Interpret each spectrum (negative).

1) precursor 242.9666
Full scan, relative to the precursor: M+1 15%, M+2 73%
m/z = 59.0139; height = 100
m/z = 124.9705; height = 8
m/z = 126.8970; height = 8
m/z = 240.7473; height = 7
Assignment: Tentative composition C9H8BrO3-. This scan alone may not settle the call. (p = 0.70). Eluted at 5.4 min. Collision energy 77.
Fragment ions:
m/z 59.0139 C2H3O2-
Candidates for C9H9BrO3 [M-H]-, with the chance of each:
(3-bromo-4-hydroxyphenyl)methyl acetate, CC(=O)OCc1ccc(O)c(Br)c1 14%
something else 86%

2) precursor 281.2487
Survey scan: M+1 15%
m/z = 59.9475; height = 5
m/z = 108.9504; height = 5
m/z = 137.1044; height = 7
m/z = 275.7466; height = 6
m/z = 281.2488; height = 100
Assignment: Ion formula C18H33O2-; adduct and structure open. Eluted at 5.4 min. Collision energy 77.

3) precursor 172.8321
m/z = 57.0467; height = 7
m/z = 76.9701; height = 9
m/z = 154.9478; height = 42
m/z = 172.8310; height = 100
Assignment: Reads as inorganic or metal-containing ion. This scan alone may not settle the call. (p = 0.78). Eluted at 5.4 min. Collision energy 77.

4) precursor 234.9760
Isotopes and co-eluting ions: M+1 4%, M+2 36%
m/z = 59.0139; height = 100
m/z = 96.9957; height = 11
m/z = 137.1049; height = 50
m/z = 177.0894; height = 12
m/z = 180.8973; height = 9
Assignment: Reads as inorganic or metal-containing ion. This scan alone may not settle the call. (p = 0.78). Eluted at 5.4 min. Collision energy 77.

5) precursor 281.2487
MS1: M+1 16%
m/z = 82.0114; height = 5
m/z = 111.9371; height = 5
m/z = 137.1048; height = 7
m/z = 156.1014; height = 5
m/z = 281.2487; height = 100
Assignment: Ion formula C18H33O2-; adduct and structure open. Eluted at 5.5 min. Collision energy 77.

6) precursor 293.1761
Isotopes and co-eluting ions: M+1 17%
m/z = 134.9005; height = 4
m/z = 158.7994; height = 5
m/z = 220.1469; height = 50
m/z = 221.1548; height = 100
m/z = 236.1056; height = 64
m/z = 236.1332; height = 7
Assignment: Candidate ion formulas, none certain: C17H25O4- (78% of fragment height). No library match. Eluted at 5.4 min. Collision energy 77.

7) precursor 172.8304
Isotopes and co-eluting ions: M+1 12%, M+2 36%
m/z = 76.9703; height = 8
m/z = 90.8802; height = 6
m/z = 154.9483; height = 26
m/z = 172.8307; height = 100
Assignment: Reads as inorganic or metal-containing ion. (p = 0.80). Eluted at 5.5 min. Collision energy 77.

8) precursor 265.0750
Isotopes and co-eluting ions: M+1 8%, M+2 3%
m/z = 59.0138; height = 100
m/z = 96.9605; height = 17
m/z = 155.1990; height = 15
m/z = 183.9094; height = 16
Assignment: Tentative composition C10H17O6S-. (p = 0.71). Eluted at 5.4 min. Collision energy 77.
Fragment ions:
m/z 96.9605 HO4S-
m/z 59.0138 C2H3O2-

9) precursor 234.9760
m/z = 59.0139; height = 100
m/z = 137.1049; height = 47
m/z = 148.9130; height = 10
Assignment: Reads as inorganic or metal-containing ion. This scan alone may not settle the call. (p = 0.78). Eluted at 5.5 min. Collision energy 77.

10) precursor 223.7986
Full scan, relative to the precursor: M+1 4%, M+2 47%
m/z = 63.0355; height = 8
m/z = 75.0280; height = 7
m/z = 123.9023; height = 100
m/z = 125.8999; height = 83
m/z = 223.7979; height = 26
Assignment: Reads as inorganic or metal-containing ion. This scan alone may not settle the call. (p = 0.78). Eluted at 5.5 min. Collision energy 77.

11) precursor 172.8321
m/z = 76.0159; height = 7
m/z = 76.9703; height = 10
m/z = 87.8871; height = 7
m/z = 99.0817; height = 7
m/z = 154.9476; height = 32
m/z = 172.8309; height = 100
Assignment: Reads as inorganic or metal-containing ion. (p = 0.65). Eluted at 5.4 min. Collision energy 77.

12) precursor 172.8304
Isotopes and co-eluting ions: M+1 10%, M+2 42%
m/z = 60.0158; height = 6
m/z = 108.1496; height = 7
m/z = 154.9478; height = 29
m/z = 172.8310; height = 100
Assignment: Reads as inorganic or metal-containing ion. This scan alone may not settle the call. (p = 0.78). Eluted at 5.4 min. Collision energy 77.

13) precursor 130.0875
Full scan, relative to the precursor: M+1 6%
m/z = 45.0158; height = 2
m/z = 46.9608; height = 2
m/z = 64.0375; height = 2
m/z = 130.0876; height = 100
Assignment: Ion formula C6H12NO2-; adduct and structure open. Eluted at 5.5 min. Collision energy 77.

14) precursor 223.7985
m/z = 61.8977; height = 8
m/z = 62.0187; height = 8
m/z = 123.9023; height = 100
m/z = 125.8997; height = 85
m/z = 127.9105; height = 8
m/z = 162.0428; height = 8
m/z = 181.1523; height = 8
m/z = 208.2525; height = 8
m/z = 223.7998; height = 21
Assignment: Reads as inorganic or metal-containing ion. (p = 0.65). Eluted at 5.4 min. Collision energy 77.

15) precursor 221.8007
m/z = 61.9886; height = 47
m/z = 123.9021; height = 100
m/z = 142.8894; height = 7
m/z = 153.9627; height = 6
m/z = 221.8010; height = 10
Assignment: Reads as inorganic or metal-containing ion. (p = 0.65). Eluted at 5.4 min. Collision energy 77.

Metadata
Source: Escherichia coli
Mass spectrometer: Thermo Orbitrap Exploris 240
Treatment: untreated growth control
Time: 2 h
Material: bacterial cell pellet
Strain: clinical isolate
This injection: sample source: E coli bacteria medium supernatant; timepoint: 2h
Dataset: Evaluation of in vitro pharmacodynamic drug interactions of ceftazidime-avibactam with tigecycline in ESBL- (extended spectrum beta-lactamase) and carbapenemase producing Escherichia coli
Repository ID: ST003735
